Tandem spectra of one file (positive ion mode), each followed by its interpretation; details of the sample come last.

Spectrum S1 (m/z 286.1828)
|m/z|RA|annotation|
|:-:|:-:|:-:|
|146.0607|22.4|C9H8NO+|
|147.0672|30.6||
|156.0816|7.5|C11H10N+|
|158.0594|10.4|C10H8NO+|
|173.0889|7.8||
|175.0634|100.0||
|176.0642|16.0||
|186.0530|81.4|C11H8NO2+|
|187.0609|10.4||
|188.0695|13.9|C11H10NO2+ (loss of C7H14)|
|189.0762|16.0||
|201.0803|8.0||
|202.0866|17.4|C12H12NO2+ (loss of C6H12)|
|213.1015|8.2||
|214.0812|13.4||
|215.0873|8.2||
|258.1445|8.2||
|284.1350|7.5||
-> Tentative composition C18H24NO2+. Confidence 0.61. Elutes at 7.4 min.
Structure candidates for C18H23NO2 [M+H]+, most likely first: 1-hydroxy-2-(non-1-en-1-yl)quinolin-4-one, CCCCCCCC=Cc1cc(=O)c2ccccc2n1O, p=0.14; none of these, p=0.86

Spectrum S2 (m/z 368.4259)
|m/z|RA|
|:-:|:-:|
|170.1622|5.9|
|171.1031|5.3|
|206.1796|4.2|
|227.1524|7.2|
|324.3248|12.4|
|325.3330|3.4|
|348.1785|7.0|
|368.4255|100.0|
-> Tentative composition C25H54N+. This scan alone may not settle the call. Elutes at 7.7 min.

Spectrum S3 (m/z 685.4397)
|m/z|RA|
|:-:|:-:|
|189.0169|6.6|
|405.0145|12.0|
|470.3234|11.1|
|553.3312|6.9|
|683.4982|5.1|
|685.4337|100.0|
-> Tentative composition C42H63NaO4P+. Another ion of the same compound would help confirm this. Elutes at 7.7 min.

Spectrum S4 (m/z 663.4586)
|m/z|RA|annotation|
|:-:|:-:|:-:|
|307.1022|6.5||
|327.0763|8.1|C18H16O4P+|
|328.0915|7.3||
|383.1420|25.8|C22H24O4P+|
|384.1963|14.8||
|439.2013|59.4|C26H32O4P+|
|440.1985|17.2||
|495.2638|100.0|C30H40O4P+|
|496.2609|25.0||
|497.2602|6.7||
|535.2481|8.6||
|537.3798|10.5||
|551.3265|78.5|C34H48O4P+|
|552.3298|28.5||
|582.3849|9.1||
|607.3889|55.9|C38H56O4P+ (loss of C4H8)|
|660.4916|6.7||
|661.4512|12.9||
-> C42H64O4P+; most likely C42H63O4P as [M+H]+. No structure assigned. This scan alone may not settle the call. Confidence 0.70. Elutes at 7.5 min.
Structure candidates for C42H63O4P [M+H]+, most likely first: Tris(2,4-di-tert-butylphenyl)phosphate, CC(C)(C)c1ccc(OP(=O)(Oc2ccc(C(C)(C)C)cc2C(C)(C)C)Oc2ccc(C(C)(C)C)cc2C(C)(C)C)c(C(C)(C)C)c1, p=0.26; tris(2,5-ditert-butylphenyl) phosphate, CC(C)(C)c1ccc(C(C)(C)C)c(OP(=O)(Oc2cc(C(C)(C)C)ccc2C(C)(C)C)Oc2cc(C(C)(C)C)ccc2C(C)(C)C)c1, p=0.04; tris(2,3-ditert-butylphenyl) phosphate, CC(C)(C)c1cccc(OP(=O)(Oc2cccc(C(C)(C)C)c2C(C)(C)C)Oc2cccc(C(C)(C)C)c2C(C)(C)C)c1C(C)(C)C, p=0.03; none of these, p=0.67

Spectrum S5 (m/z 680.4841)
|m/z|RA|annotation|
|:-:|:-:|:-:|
|89.0564|9.0||
|228.1635|6.3||
|309.2855|6.3||
|327.0637|11.1||
|383.1376|36.5|C22H24O4P+|
|439.1967|44.4||
|440.2036|15.9|C25H31NO4P+|
|495.2647|72.8|C30H40O4P+|
|496.2713|32.1||
|497.2694|15.7||
|551.3278|100.0|C34H48O4P+|
|552.3448|18.7||
|607.3930|60.2|C38H56O4P+ (loss of C4H11N)|
|608.3987|19.7||
|609.3893|9.2||
|617.8893|7.6||
|663.4544|10.5|C42H64O4P+ (loss of NH3)|
|664.4561|14.9|C41H63NO4P+ (loss of CH4)|
-> Likely Tris(2,4-di-tert-butylphenyl)phosphate, CC(C)(C)c1ccc(OP(=O)(Oc2ccc(C(C)(C)C)cc2C(C)(C)C)Oc2ccc(C(C)(C)C)cc2C(C)(C)C)c(C(C)(C)C)c1 (C42H63O4P, [M+NH4]+). Confidence 0.77. Elutes at 7.6 min.
Structure candidates for C42H63O4P [M+NH4]+, most likely first: Tris(2,4-di-tert-butylphenyl)phosphate, CC(C)(C)c1ccc(OP(=O)(Oc2ccc(C(C)(C)C)cc2C(C)(C)C)Oc2ccc(C(C)(C)C)cc2C(C)(C)C)c(C(C)(C)C)c1, p=0.77; none of these, p=0.23

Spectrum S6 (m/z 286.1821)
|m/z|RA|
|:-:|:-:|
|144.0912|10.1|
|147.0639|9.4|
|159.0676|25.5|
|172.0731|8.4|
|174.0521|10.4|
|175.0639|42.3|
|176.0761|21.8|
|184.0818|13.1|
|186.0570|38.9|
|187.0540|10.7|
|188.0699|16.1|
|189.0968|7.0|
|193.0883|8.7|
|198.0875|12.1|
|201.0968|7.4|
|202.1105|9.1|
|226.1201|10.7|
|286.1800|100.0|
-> Tentative composition C18H24NO2+. Elutes at 7.7 min.

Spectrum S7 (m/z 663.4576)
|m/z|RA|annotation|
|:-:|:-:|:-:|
|147.1207|5.2||
|327.0839|7.1||
|363.1682|4.1|C20H28O4P+|
|365.1760|4.0||
|383.1441|38.0|C22H24O4P+|
|384.1418|10.6||
|409.2845|4.0||
|439.2044|53.3|C26H32O4P+|
|439.3606|4.0||
|440.2006|16.8||
|495.2652|100.0|C30H40O4P+|
|496.2667|18.3||
|497.2676|7.4||
|551.3275|73.8|C34H48O4P+|
|552.3328|25.8||
|607.3954|15.0|C38H56O4P+ (loss of C4H8)|
|608.3892|16.6||
|609.3893|4.9||
-> Likely Tris(2,4-di-tert-butylphenyl)phosphate, CC(C)(C)c1ccc(OP(=O)(Oc2ccc(C(C)(C)C)cc2C(C)(C)C)Oc2ccc(C(C)(C)C)cc2C(C)(C)C)c(C(C)(C)C)c1 (C42H63O4P, [M+H]+). Likely class: Organic phosphoric acids and derivatives. Confidence 0.85. Elutes at 7.5 min.
Structure candidates for C42H63O4P [M+H]+, most likely first: Tris(2,4-di-tert-butylphenyl)phosphate, CC(C)(C)c1ccc(OP(=O)(Oc2ccc(C(C)(C)C)cc2C(C)(C)C)Oc2ccc(C(C)(C)C)cc2C(C)(C)C)c(C(C)(C)C)c1, p=0.85; none of these, p=0.15

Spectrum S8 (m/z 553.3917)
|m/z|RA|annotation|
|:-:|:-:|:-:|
|123.1161|2.6||
|182.9663|1.7||
|257.1422|1.7||
|263.2047|10.9|C14H31O2S+|
|264.2045|2.9||
|266.0804|2.6||
|298.3444|6.8||
|299.2663|1.8||
|299.3543|5.6||
|312.1714|1.8||
|313.1800|100.0||
|314.1818|20.1||
|315.1780|3.5||
|343.2010|1.8||
|354.2107|1.6||
|550.6251|36.1||
|551.6302|24.5||
|553.3874|10.5|C30H58NaO5S+ (precursor)|
-> Tentative composition C30H58NaO5S+. This scan alone may not settle the call. Confidence 0.69. Elutes at 7.7 min.
Structure candidates for C30H58O5S [M+Na]+, most likely first: Didodecyl 3,3'-sulphinylbispropionate, CCCCCCCCCCCCOC(=O)CC[S+]([O-])CCC(=O)OCCCCCCCCCCCC, p=0.24; none of these, p=0.76

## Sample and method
Organism: Pseudomonas aeruginosa
Acquired on: microTOF LC
Extract: ethyl acetate/methanol
Genotype: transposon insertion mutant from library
Strain: PA14
Study: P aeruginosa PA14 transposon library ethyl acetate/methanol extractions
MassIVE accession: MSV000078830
